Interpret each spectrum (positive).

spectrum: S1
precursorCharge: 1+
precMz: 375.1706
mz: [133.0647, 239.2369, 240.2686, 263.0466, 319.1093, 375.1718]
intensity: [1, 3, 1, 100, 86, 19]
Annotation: Candidate ion formulas, none certain: C21H28O4P+ (score 0.59, explains 88%). If right, neutral C21H27O4P, [M+H]+. Losses from the precursor: C4H8 to 319.1093. Observed at 780 s.

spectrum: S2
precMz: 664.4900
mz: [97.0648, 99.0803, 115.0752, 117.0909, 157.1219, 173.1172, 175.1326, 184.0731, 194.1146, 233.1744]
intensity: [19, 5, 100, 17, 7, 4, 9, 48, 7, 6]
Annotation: A weak lead: PC 27:0, C35H70NO8P, [M+H]+. (p = 0.58). Observed at 1219 s.

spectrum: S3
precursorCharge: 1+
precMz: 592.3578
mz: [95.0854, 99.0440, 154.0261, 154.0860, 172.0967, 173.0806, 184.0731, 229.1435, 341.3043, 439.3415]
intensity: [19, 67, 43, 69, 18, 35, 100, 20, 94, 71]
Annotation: Candidate ion formulas, none certain: C29H55NO9P+ (score 0.67, explains 100%). If right, neutral C29H54NO9P, [M+H]+. Fragments with one fitting formula: 172.0967 C8H14NO3+, 154.0860 C8H12NO2+, 99.0440 C5H7O2+, 95.0854 C7H11+. Observed at 1391 s.

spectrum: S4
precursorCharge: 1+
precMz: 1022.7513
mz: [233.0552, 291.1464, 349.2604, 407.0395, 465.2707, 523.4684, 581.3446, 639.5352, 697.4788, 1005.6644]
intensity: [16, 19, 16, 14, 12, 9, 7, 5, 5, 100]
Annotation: Tentative composition C51H108NO18+. A better scan would help confirm this. Much of the strong signal is not assigned to this ion. Observed at 943 s.

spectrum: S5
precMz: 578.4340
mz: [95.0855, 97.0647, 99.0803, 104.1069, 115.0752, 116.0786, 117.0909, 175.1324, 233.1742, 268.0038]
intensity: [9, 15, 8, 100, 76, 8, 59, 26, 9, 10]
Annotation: Fragments with one fitting formula: 117.0909 C6H13O2+, 115.0752 C6H11O2+, 104.1069 C5H14NO+, 99.0803 C6H11O+, 97.0647 C6H9O+, 95.0855 C7H11+. Commonly read as 104.1069 (choline), though other structures fit. Observed at 1069 s.

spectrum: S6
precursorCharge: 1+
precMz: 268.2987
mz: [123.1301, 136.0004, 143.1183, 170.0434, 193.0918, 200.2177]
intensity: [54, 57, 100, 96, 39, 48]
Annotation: Tentative composition C18H38N+. Much of the strong signal is not assigned to this ion. Observed at 1203 s.

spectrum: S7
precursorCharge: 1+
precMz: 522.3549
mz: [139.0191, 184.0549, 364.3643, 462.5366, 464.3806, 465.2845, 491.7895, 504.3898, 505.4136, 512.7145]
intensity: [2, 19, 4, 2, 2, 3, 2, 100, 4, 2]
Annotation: Composition C26H53NO7P+; not identified further. A better scan would help confirm this. Much of the strong signal is not assigned to this ion. Observed at 1175 s.

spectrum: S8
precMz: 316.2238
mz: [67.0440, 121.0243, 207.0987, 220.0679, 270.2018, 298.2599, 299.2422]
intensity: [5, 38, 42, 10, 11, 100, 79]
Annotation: Composition C18H31NNaO2+; not identified further. Another ion of the same compound would help confirm this. Observed at 629 s.

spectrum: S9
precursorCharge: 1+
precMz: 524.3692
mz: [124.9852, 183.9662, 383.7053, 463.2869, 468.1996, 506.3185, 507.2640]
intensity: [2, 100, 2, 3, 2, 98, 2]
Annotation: Tentative composition C26H55NO7P+. Much of the strong signal is not assigned to this ion. Observed at 1297 s.

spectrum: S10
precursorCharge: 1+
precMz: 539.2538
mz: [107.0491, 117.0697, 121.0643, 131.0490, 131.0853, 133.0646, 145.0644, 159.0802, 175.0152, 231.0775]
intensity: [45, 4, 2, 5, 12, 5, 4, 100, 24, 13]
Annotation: Candidate ion formulas, none certain: C31H40O6P+ (score 0.45, explains 100%). Fragments with one fitting formula: 131.0853 C10H11+, 107.0491 C7H7O+. Observed at 1425 s.

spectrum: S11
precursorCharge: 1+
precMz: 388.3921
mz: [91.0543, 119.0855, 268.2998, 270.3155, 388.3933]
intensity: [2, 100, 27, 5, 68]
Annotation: Likely formula C27H50N ([M]+, ion C27H50N+). (p = 0.83). Observed at 1379 s.
Possible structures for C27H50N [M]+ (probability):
(4-ethylphenyl)methyl-hexadecyl-dimethylazanium, CCCCCCCCCCCCCCCC[N+](C)(C)Cc1ccc(CC)cc1 (30%)
none of these (70%)

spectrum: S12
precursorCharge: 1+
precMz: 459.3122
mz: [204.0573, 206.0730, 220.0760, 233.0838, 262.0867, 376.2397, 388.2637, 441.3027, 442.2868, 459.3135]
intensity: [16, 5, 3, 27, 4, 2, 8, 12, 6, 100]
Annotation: Candidate ion formulas, none certain: C28H44ClN2O+ (score 0.45, explains 100%). Losses from the precursor: NH3 to 442.2868, H2O to 441.3027. Observed at 1795 s.

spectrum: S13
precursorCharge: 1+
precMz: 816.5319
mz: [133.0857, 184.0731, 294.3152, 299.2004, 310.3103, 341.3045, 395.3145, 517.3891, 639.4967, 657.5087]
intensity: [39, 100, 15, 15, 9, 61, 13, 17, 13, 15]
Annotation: Fragments with one fitting formula: 133.0857 C6H13O3+. Commonly read as 133.0857 (polyethylene glycol unit), though other structures fit. Observed at 1829 s.

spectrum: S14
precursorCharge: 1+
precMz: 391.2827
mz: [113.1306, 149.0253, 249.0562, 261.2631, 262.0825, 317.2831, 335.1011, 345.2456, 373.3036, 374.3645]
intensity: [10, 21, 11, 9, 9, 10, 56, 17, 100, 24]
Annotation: Tentative composition C24H39O4+. Much of the strong signal is not assigned to this ion. Observed at 755 s.

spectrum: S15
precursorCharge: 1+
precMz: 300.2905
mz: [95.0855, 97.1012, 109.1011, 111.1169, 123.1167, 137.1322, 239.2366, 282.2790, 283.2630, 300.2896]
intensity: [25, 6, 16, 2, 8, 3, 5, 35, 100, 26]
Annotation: Likely formula C18H37NO2 ([M+H]+, ion C18H38NO2+). (p = 0.74). Observed at 1319 s.
Possible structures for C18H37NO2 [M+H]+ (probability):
Palmitoylethanolamide, CCCCCCCCCCCCCCCC(=O)NCCO (19%)
none of these (81%)

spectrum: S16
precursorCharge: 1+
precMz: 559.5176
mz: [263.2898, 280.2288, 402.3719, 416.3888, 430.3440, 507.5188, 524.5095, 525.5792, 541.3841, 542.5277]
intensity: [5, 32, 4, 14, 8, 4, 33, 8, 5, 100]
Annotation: Reads as inorganic or metal-containing ion. (p = 0.80). Observed at 710 s.

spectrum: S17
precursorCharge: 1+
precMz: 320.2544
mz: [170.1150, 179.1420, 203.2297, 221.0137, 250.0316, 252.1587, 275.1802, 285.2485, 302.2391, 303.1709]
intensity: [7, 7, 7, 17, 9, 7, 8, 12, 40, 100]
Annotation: Composition C18H35NNaO2+; not identified further. Another ion of the same compound would help confirm this. Observed at 714 s.

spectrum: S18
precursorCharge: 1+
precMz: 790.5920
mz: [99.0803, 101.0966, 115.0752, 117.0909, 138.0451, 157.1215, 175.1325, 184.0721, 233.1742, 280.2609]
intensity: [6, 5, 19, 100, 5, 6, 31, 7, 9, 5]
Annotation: Fragments with one fitting formula: 117.0909 C6H13O2+, 115.0752 C6H11O2+, 99.0803 C6H11O+. Observed at 697 s.

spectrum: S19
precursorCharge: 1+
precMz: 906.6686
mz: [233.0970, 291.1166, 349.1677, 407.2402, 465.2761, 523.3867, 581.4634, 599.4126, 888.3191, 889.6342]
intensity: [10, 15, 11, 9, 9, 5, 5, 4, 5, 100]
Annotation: Composition C45H96NO16+; not identified further. A better scan would help confirm this. Observed at 808 s.

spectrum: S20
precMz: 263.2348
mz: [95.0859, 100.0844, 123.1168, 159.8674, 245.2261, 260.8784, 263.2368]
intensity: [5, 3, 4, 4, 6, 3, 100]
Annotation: Tentative composition C18H31O+. A better scan would help confirm this. (p = 0.67). Observed at 1440 s.

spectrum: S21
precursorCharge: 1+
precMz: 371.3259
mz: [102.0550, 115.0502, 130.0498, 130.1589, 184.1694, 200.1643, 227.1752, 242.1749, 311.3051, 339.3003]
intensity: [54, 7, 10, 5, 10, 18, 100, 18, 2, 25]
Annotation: Tentative composition C21H43N2O3+. (p = 0.80). Observed at 1242 s.

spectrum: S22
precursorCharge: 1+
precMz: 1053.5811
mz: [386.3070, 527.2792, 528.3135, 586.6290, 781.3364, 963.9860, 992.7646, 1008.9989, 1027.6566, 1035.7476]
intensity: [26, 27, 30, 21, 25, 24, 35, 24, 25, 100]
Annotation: Tentative composition C50H87N2O21+. The selected precursor is its M+2 isotope peak. Observed at 889 s.

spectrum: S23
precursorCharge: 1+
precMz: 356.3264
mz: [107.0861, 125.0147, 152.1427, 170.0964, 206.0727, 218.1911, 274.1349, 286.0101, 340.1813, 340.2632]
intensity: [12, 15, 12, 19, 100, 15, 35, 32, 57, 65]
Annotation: Fragments with one fitting formula: 152.1427 C10H18N+, 107.0861 C8H11+. Observed at 1005 s.

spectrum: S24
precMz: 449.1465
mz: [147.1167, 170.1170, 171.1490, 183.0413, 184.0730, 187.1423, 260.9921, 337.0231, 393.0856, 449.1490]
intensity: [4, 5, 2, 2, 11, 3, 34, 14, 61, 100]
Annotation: Losses from the precursor: C4H8 to 393.0856. Fragments with one fitting formula: 147.1167 C11H15+. Observed at 1332 s.

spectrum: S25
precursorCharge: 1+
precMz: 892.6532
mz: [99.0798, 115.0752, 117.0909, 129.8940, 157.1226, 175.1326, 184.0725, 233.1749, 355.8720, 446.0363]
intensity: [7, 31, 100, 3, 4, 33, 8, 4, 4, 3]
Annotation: Fragments with one fitting formula: 117.0909 C6H13O2+, 115.0752 C6H11O2+. Observed at 733 s.

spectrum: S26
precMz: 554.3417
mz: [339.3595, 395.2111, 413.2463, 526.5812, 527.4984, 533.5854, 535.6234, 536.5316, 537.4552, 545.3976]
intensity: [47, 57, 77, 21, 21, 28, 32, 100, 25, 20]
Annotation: Tentative composition C26H53NO9P+. A better scan would help confirm this. Observed at 1386 s.

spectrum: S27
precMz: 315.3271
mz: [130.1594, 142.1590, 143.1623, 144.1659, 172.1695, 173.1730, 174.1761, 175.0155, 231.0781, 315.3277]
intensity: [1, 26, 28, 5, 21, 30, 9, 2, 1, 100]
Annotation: No confident match or formula. Observed at 692 s.

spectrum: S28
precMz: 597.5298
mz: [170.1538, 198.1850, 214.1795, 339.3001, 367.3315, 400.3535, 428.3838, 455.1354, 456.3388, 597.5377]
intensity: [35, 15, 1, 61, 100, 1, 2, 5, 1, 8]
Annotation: Candidate ion formulas, none certain: C34H69N4O4+ (score 0.31, explains 91%). Fragments with one fitting formula: 170.1538 C10H20NO+. Observed at 1453 s.

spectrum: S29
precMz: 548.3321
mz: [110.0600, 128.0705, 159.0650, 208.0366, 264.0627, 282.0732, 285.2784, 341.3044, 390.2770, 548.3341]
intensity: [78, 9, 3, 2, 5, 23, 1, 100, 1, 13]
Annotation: Tentative composition C27H51NO8P+. Another ion of the same compound would help confirm this. (p = 0.53). Observed at 1387 s.

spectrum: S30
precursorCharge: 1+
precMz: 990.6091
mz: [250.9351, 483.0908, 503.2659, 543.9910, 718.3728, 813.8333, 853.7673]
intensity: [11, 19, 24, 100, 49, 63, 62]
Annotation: Tentative composition C58H90NO8P2+. Another ion of the same compound would help confirm this. Observed at 915 s.

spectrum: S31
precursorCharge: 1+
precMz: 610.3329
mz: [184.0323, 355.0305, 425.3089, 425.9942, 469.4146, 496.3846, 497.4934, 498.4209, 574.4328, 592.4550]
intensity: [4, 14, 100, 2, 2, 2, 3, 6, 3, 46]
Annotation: Reads as siloxane background ion. A better scan would help confirm this. (p = 0.93). Observed at 1164 s.

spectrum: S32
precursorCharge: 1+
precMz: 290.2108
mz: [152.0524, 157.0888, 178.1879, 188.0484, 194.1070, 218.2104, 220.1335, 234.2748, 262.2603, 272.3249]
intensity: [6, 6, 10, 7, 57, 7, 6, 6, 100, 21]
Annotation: Composition C18H28NO2+; not identified further. A better scan would help confirm this. Much of the strong signal is not assigned to this ion. Observed at 819 s.

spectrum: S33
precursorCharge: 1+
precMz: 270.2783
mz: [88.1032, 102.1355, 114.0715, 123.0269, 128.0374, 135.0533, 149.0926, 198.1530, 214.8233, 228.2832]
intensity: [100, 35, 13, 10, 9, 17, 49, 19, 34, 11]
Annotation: Tentative composition C17H36NO+. Much of the strong signal is not assigned to this ion. Observed at 1519 s.

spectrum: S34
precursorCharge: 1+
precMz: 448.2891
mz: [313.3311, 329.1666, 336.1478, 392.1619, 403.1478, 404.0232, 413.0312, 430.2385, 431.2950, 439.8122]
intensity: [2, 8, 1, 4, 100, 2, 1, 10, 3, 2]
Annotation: Tentative composition C22H42NO8+. A better scan would help confirm this. Much of the strong signal is not assigned to this ion. Observed at 952 s.

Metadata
Species: Mus musculus
Acquired on: LTQ Orbitrap Velos
Method: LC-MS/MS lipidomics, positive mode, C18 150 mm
Material: brain cortex
Time: 6 days
Extract: MPLEx chloroform/methanol, lipid phase
Strain: C57BL/6J
Treatment: West Nile virus E218A mutant
Study: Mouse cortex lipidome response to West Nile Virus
